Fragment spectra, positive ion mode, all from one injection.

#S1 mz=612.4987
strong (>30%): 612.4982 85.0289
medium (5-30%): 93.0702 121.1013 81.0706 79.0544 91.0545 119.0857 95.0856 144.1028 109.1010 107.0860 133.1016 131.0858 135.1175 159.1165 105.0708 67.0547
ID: Tentative formulas, best first: C39H66NO4+ (score 0.58, explains 83%). Assuming C39H66NO4+: peaks explained: 159.1165 C12H15+, 135.1175 C10H15+, 133.1016 C10H13+, 131.0858 C10H11+, 121.1013 C9H13+, 119.0857 C9H11+, 109.1010 C8H13+, 107.0860 C8H11+, 105.0708 C8H9+, 95.0856 C7H11+, 93.0702 C7H9+, 91.0545 C7H7+, 85.0289 C4H5O2+, 81.0706 C6H9+, 79.0544 C6H7+, 67.0547 C5H7+. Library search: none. It comes off at 1165 s.

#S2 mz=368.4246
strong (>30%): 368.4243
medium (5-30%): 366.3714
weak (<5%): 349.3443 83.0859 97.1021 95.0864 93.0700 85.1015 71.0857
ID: Ion formula probably C25H54N+. It comes off at 1206 s.

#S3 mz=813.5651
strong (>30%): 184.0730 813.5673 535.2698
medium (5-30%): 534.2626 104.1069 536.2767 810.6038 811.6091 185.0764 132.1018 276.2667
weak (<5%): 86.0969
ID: By mass alone: 132.1018 C6H14NO2+, 104.1069 C5H14NO+. Possible markers: 104.1069 (choline). Formula: undetermined. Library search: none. It comes off at 1343 s.

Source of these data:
Source: Orbicella faveolata
Instrument: impact II
Preparation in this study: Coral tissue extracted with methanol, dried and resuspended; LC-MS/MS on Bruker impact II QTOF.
Material: coral tissue extract
Time: Winter
Dataset: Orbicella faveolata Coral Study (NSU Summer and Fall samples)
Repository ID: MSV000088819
